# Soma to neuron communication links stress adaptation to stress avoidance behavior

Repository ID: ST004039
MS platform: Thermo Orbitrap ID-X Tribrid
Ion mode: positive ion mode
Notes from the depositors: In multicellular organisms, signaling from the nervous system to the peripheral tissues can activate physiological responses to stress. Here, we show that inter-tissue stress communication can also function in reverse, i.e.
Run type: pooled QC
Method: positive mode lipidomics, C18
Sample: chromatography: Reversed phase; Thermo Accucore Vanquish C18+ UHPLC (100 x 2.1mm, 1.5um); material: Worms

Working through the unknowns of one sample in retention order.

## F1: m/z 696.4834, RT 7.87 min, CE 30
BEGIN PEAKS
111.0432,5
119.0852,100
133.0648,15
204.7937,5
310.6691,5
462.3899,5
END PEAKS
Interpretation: Low-mass fragments fit 119.0852 C9H11+. Formula candidates: C42H66NO7+ 0.50.

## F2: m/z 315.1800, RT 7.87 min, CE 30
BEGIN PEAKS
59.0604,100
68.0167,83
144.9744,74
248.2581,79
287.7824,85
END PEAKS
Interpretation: Tentative composition C16H27O6+. This ion alone may not settle the call. Some main peaks are unassigned, so the spectrum may be mixed. The spectrum may be mixed.

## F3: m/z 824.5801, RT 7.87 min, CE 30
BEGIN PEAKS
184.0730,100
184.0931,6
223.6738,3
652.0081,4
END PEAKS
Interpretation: C46H83NO9P+; most likely C46H82NO9P as [M+H]+. No structure assigned. Likely class: Glycerophospholipids. Confidence 0.75. The spectrum may be mixed.

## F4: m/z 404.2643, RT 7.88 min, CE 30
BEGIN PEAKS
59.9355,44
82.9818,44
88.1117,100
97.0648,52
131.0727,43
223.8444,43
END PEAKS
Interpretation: Tentative composition C20H38NO7+. A better scan would help confirm this. Confidence 0.89.

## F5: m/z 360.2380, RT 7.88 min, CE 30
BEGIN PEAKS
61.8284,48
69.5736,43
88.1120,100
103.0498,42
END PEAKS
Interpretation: Tentative composition C18H34NO6+. A better scan would help confirm this. Some main peaks are unassigned, so the spectrum may be mixed. The spectrum may be mixed.

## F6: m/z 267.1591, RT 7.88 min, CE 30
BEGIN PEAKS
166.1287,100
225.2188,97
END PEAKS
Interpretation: Composition C15H23O4+; not identified further. A better scan would help confirm this. Some main peaks are unassigned, so the spectrum may be mixed.

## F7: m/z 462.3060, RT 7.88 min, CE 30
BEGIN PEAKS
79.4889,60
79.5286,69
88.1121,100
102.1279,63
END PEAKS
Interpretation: Tentative composition C23H44NO8+. This ion alone may not settle the call. Confidence 0.86.

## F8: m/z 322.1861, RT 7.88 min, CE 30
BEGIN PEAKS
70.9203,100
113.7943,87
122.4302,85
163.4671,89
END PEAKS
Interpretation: Tentative composition C14H28NO7+. A better scan would help confirm this. Some main peaks are unassigned, so the spectrum may be mixed.

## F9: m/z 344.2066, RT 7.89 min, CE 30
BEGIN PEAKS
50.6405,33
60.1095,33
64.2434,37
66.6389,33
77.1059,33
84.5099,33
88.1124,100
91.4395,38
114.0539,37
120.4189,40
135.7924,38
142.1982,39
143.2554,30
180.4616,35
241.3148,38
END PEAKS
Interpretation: Tentative composition C17H30NO6+. This ion alone may not settle the call. Some main peaks are unassigned, so the spectrum may be mixed. The spectrum may be mixed.

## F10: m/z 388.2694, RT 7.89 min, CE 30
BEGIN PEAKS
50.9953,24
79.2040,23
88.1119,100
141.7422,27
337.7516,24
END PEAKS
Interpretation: Tentative composition C20H38NO6+. A better scan would help confirm this. Confidence 0.88. The spectrum may be mixed.

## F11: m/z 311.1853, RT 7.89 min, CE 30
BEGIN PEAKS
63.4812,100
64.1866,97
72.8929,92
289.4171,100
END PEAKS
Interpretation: Tentative composition C17H27O5+. This ion alone may not settle the call. Some main peaks are unassigned, so the spectrum may be mixed. The spectrum may be mixed.

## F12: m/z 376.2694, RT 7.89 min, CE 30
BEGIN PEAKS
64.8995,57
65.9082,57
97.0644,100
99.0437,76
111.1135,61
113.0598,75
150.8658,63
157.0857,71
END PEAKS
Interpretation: Tentative composition C19H38NO6+. A better scan would help confirm this. Confidence 0.89. The spectrum may be mixed.

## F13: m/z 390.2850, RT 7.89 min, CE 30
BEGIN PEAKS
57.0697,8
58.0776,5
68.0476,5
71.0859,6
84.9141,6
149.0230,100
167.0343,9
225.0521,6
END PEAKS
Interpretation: Tentative composition C20H40NO6+. This ion alone may not settle the call. Confidence 0.78. The spectrum may be mixed.

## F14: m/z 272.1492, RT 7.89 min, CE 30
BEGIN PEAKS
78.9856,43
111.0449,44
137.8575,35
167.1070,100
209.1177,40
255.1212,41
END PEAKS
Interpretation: Mass differences fit NH3 to 255.1212. Fragments: 209.1177 C12H17O3+, 167.1070 C10H15O2+. Tentative composition C13H22NO5+.

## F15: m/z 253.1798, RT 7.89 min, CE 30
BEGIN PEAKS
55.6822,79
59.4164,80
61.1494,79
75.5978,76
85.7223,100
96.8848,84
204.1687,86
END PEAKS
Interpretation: Tentative composition C15H25O3+. A better scan would help confirm this. Some main peaks are unassigned, so the spectrum may be mixed. The spectrum may be mixed.

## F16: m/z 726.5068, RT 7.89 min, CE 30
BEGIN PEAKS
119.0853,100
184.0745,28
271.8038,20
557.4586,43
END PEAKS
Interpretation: Peaks explained: 184.0745 C12H10NO+, 119.0853 C9H11+. Tentative composition C40H73NO8P+. Confidence 0.62.

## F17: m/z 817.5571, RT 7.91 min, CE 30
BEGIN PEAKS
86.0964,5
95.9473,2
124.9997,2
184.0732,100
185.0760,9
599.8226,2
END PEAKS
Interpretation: Tentative composition C47H79NO8P+.

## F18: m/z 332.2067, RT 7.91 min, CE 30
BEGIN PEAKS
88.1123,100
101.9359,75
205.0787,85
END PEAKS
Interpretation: Tentative composition C16H30NO6+. A better scan would help confirm this. Some main peaks are unassigned, so the spectrum may be mixed.

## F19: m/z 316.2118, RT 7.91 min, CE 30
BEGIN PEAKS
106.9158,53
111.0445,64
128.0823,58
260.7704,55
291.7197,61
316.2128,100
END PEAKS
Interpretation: Tentative composition C16H30NO5+. A better scan would help confirm this. The spectrum may be mixed.
